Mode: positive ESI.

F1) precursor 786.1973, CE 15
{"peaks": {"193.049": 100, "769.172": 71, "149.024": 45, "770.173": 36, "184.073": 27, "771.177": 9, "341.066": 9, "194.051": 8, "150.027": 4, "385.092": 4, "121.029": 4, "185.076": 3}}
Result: Ion formula probably C40H36NO16+. Eluted at 2.5 min.
Fragment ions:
m/z 184.073 C9H12O4+•
m/z 341.066 C18H13O7+
m/z 385.092 C20H17O8+
m/z 770.173 C39H32NO16+ (loss of CH4)

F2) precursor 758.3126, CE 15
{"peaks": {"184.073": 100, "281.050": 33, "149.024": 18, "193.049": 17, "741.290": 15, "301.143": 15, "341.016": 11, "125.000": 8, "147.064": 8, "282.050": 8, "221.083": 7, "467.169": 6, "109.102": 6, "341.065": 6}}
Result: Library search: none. Formula: undetermined. By mass alone: 109.102 C8H13+. The spectrum may be mixed. Eluted at 4.0 min.

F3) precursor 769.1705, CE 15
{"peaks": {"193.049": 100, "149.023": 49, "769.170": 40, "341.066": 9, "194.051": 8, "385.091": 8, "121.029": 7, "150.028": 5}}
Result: [M+H]+ of C40H32O16; best candidate, uncertain: O=C1OCCOC(=O)c2ccc(cc2)C(=O)OCCOC(=O)c2ccc(cc2)C(=O)OCCOC(=O)c2ccc(cc2)C(=O)OCCOC(=O)c2ccc1cc2. Eluted at 0.2 min.
Candidates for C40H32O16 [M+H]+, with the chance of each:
O=C1OCCOC(=O)c2ccc(cc2)C(=O)OCCOC(=O)c2ccc(cc2)C(=O)OCCOC(=O)c2ccc(cc2)C(=O)OCCOC(=O)c2ccc1cc2 (0.54)
not listed (0.46)
Fragment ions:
m/z 121.029 C7H5O2+
m/z 341.066 C18H13O7+
m/z 385.091 C20H17O8+
m/z 769.170 C40H33O16+ precursor

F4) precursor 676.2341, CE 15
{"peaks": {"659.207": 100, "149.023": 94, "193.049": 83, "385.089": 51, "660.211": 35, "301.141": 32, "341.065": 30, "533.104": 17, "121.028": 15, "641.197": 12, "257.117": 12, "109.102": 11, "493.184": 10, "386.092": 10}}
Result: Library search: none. Formula: undetermined. Eluted at 0.7 min.

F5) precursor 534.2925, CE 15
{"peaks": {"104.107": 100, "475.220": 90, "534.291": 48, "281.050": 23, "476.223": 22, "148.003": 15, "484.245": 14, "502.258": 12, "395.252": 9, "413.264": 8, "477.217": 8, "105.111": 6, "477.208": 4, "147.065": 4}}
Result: Probably LPC 16:0, C24H50NO7P, as [M+K]+. Eluted at 4.4 min.

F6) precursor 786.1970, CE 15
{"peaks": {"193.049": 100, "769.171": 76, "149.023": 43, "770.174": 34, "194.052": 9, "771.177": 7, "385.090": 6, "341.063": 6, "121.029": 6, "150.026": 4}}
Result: Ion formula probably C40H36NO16+. Eluted at 0.4 min.
Fragment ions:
m/z 121.029 C7H5O2+

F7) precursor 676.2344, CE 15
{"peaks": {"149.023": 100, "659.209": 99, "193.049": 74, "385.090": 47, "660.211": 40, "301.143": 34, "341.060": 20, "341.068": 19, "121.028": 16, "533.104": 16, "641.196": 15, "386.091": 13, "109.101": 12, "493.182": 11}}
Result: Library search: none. Formula: undetermined. By mass alone: 109.101 C8H13+. Eluted at 2.4 min.

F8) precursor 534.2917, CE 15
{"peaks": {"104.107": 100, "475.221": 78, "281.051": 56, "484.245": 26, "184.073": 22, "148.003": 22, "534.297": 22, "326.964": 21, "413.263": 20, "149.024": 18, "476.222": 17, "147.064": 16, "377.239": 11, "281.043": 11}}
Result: Probably LPC 16:0, C24H50NO7P, as [M+K]+. Eluted at 5.0 min.
Fragment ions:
m/z 104.107 C5H14NO+
m/z 147.064 C6H11O4+
m/z 475.221 C21H41KO7P+ (loss of C3H9N)
m/z 534.297 C24H50KNO7P+ precursor

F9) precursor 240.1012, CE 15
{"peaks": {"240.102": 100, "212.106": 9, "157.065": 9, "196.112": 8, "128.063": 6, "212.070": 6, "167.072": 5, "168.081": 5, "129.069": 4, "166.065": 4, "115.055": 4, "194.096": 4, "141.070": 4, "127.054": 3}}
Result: Ion formula probably C15H14NO2+. Eluted at 4.9 min.
Candidates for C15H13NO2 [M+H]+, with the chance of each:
4-(6,7-dihydro-5H-cyclopenta[b]pyridin-3-yl)benzoic acid, O=C(O)c1ccc(-c2cnc3c(c2)CCC3)cc1 (0.06)
5-(2,3-dihydro-1H-inden-5-yl)pyridine-3-carboxylic acid, O=C(O)c1cncc(-c2ccc3c(c2)CCC3)c1 (0.05)
not listed (0.89)
Fragment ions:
m/z 115.055 C9H7+
m/z 127.054 C10H7+
m/z 128.063 C10H8+•
m/z 129.069 C10H9+
m/z 141.070 C11H9+ (loss of C4H5NO2)
m/z 157.065 C11H9O+ (loss of C4H5NO)
m/z 166.065 C12H8N+ (loss of C3H6O2)
m/z 168.081 C12H10N+ (loss of C3H4O2)
m/z 194.096 C14H12N+ (loss of CH2O2)
m/z 196.112 C14H14N+ (loss of CO2)
m/z 212.070 C13H10NO2+ (loss of C2H4)
m/z 212.106 C14H14NO+ (loss of CO)
m/z 240.102 C15H14NO2+ precursor

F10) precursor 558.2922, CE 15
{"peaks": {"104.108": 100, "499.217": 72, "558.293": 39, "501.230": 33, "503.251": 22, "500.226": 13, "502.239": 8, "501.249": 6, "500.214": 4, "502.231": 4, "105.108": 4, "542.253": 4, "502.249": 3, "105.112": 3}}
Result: The ion is C26H50KNO7P+. This ion alone may not settle the call. Eluted at 3.8 min.

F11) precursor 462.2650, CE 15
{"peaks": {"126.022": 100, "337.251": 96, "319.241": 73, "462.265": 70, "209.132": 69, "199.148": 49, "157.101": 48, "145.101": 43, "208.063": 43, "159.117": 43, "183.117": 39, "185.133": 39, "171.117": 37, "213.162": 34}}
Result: Ion formula probably C26H40NO4S+. Eluted at 4.2 min.
Fragment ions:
m/z 126.022 C2H8NO3S+
m/z 145.101 C11H13+
m/z 157.101 C12H13+
m/z 159.117 C12H15+
m/z 171.117 C13H15+
m/z 183.117 C14H15+
m/z 185.133 C14H17+
m/z 199.148 C15H19+
m/z 208.063 C7H14NO4S+
m/z 209.132 C16H17+
m/z 319.241 C24H31+
m/z 462.265 C26H40NO4S+ precursor

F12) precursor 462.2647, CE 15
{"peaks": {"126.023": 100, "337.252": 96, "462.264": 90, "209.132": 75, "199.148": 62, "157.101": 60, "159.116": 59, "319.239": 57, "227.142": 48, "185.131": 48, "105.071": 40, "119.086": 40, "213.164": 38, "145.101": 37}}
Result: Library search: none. Formula: undetermined. By mass alone: 159.116 C12H15+, 157.101 C12H13+, 145.101 C11H13+, 119.086 C9H11+. Eluted at 2.6 min.

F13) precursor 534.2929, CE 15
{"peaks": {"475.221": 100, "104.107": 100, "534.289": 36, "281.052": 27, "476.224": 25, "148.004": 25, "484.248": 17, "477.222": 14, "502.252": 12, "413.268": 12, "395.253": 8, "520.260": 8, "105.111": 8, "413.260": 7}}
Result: Probably LPC 16:0, C24H50NO7P, as [M+K]+. Eluted at 4.7 min.
Fragment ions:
m/z 104.107 C5H14NO+
m/z 475.221 C21H41KO7P+ (loss of C3H9N)

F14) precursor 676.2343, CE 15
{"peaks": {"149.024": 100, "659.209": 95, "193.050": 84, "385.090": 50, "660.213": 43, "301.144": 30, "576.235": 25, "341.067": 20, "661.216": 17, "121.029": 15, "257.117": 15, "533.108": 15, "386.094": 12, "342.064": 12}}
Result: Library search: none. Formula: undetermined. Eluted at 4.5 min.

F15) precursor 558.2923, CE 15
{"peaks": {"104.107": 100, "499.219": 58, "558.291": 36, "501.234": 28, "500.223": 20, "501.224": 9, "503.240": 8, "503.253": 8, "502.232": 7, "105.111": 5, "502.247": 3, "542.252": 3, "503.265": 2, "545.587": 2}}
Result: The ion is C26H50KNO7P+. This ion alone may not settle the call. Eluted at 4.4 min.

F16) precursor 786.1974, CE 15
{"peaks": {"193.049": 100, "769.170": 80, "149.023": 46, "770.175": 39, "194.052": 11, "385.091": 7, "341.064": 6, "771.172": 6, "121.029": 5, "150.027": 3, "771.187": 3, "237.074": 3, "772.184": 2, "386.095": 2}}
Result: [M+NH4]+ of C40H32O16; best candidate, uncertain: O=C1OCCOC(=O)c2ccc(cc2)C(=O)OCCOC(=O)c2ccc(cc2)C(=O)OCCOC(=O)c2ccc(cc2)C(=O)OCCOC(=O)c2ccc1cc2. Eluted at 0.7 min.
Candidates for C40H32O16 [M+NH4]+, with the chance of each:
O=C1OCCOC(=O)c2ccc(cc2)C(=O)OCCOC(=O)c2ccc(cc2)C(=O)OCCOC(=O)c2ccc(cc2)C(=O)OCCOC(=O)c2ccc1cc2 (0.53)
not listed (0.47)
Fragment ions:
m/z 121.029 C7H5O2+
m/z 385.091 C20H17O8+

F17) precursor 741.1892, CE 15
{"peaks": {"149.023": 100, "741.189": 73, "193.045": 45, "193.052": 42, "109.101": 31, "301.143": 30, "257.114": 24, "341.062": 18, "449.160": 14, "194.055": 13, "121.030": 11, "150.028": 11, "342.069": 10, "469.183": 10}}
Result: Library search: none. Formula: undetermined. By mass alone: 109.101 C8H13+. Eluted at 0.8 min.

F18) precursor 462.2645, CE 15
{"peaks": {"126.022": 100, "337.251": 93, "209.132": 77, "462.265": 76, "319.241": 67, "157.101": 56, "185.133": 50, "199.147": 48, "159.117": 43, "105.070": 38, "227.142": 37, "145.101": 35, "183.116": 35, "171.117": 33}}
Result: Ion formula probably C26H40NO4S+. Eluted at 3.6 min.
Fragment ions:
m/z 105.070 C8H9+
m/z 126.022 C2H8NO3S+
m/z 145.101 C11H13+
m/z 157.101 C12H13+
m/z 159.117 C12H15+
m/z 171.117 C13H15+
m/z 183.116 C14H15+
m/z 185.133 C14H17+
m/z 199.147 C15H19+
m/z 209.132 C16H17+
m/z 462.265 C26H40NO4S+ precursor

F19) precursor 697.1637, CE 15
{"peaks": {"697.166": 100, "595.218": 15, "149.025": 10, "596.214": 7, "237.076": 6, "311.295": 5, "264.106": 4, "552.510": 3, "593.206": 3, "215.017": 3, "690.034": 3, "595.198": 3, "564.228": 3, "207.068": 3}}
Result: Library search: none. Formula: undetermined. Eluted at 3.7 min.

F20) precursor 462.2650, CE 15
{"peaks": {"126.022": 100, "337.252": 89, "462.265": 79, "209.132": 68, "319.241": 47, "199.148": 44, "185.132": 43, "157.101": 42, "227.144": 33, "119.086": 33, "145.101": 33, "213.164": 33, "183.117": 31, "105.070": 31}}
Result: Ion formula probably C26H40NO4S+. Eluted at 2.8 min.
Fragment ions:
m/z 105.070 C8H9+
m/z 119.086 C9H11+
m/z 126.022 C2H8NO3S+
m/z 145.101 C11H13+
m/z 157.101 C12H13+
m/z 183.117 C14H15+
m/z 185.132 C14H17+
m/z 199.148 C15H19+
m/z 209.132 C16H17+
m/z 213.164 C16H21+
m/z 319.241 C24H31+
m/z 337.252 C24H33O+
m/z 462.265 C26H40NO4S+ precursor

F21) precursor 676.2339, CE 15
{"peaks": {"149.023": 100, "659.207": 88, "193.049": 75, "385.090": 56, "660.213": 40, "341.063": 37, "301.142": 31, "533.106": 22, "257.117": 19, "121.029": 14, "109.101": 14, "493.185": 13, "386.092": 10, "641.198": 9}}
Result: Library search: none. Formula: undetermined. By mass alone: 109.101 C8H13+. Eluted at 0.4 min.

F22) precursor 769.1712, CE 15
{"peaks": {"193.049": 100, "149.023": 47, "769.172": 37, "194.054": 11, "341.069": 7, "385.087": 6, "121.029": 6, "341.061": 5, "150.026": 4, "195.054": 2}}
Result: [M+H]+ of C40H32O16; best candidate, uncertain: O=C1OCCOC(=O)c2ccc(cc2)C(=O)OCCOC(=O)c2ccc(cc2)C(=O)OCCOC(=O)c2ccc(cc2)C(=O)OCCOC(=O)c2ccc1cc2. Eluted at 0.8 min.
Candidates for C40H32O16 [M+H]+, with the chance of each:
O=C1OCCOC(=O)c2ccc(cc2)C(=O)OCCOC(=O)c2ccc(cc2)C(=O)OCCOC(=O)c2ccc(cc2)C(=O)OCCOC(=O)c2ccc1cc2 (0.54)
not listed (0.46)
Fragment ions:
m/z 121.029 C7H5O2+
m/z 769.172 C40H33O16+ precursor

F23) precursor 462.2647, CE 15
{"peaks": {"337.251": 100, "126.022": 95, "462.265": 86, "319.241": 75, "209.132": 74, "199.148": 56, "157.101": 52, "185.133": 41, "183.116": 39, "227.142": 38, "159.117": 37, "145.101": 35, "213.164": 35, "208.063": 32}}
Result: Ion formula probably C26H40NO4S+. Eluted at 4.8 min.
Fragment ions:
m/z 126.022 C2H8NO3S+
m/z 145.101 C11H13+
m/z 157.101 C12H13+
m/z 159.117 C12H15+
m/z 183.116 C14H15+
m/z 185.133 C14H17+
m/z 199.148 C15H19+
m/z 209.132 C16H17+
m/z 213.164 C16H21+
m/z 227.142 C16H19O+
m/z 319.241 C24H31+
m/z 462.265 C26H40NO4S+ precursor

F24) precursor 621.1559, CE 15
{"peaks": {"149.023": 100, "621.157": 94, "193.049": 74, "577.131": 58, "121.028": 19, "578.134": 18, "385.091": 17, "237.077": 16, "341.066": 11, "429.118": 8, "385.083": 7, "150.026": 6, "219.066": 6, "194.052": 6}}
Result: [M+H]+ of C32H28O13; best candidate, uncertain: O=C1OCCOCCOC(=O)c2ccc(cc2)C(=O)OCCOC(=O)c2ccc(cc2)C(=O)OCCOC(=O)c2ccc1cc2. Eluted at 0.5 min.
Candidates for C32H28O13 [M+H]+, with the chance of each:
O=C1OCCOCCOC(=O)c2ccc(cc2)C(=O)OCCOC(=O)c2ccc(cc2)C(=O)OCCOC(=O)c2ccc1cc2 (0.56)
not listed (0.44)
Fragment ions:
m/z 121.028 C7H5O2+
m/z 341.066 C18H13O7+
m/z 385.091 C20H17O8+
m/z 429.118 C22H21O9+
m/z 621.157 C32H29O13+ precursor

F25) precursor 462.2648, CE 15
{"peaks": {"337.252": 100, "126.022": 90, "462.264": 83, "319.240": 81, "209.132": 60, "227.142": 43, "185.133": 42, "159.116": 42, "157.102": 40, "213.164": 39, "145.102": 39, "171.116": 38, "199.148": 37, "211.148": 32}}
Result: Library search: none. Formula: undetermined. Eluted at 3.9 min.

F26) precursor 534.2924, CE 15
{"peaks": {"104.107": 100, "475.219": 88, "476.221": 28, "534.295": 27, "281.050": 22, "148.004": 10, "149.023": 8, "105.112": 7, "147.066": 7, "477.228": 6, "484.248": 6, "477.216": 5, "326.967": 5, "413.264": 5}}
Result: Probably LPC 16:0, C24H50NO7P, as [M+K]+. Eluted at 3.9 min.

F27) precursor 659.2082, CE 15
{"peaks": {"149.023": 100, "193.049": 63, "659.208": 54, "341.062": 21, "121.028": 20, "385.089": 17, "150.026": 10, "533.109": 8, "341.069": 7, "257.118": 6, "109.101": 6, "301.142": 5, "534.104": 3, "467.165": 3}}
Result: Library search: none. Formula: undetermined. By mass alone: 109.101 C8H13+. Eluted at 0.7 min.

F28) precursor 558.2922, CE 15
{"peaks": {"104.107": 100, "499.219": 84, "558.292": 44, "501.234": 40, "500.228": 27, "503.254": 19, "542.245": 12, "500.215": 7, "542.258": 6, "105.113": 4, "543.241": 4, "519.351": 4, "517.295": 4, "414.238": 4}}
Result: Probably LPC 18:2, C26H50NO7P, as [M+K]+. This ion alone may not settle the call. Eluted at 4.7 min.
Fragment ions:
m/z 104.107 C5H14NO+
m/z 503.254 C23H45KO7P+ (loss of C3H5N)
m/z 558.292 C26H50KNO7P+ precursor

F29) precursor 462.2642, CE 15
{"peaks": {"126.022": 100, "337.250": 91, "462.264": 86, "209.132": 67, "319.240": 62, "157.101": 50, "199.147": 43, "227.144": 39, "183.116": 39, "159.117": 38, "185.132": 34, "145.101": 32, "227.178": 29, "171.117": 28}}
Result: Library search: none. Formula: undetermined. By mass alone: 171.117 C13H15+, 159.117 C12H15+, 157.101 C12H13+, 145.101 C11H13+. Eluted at 3.4 min.

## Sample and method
Instrument: Waters SYNAPT G2-S
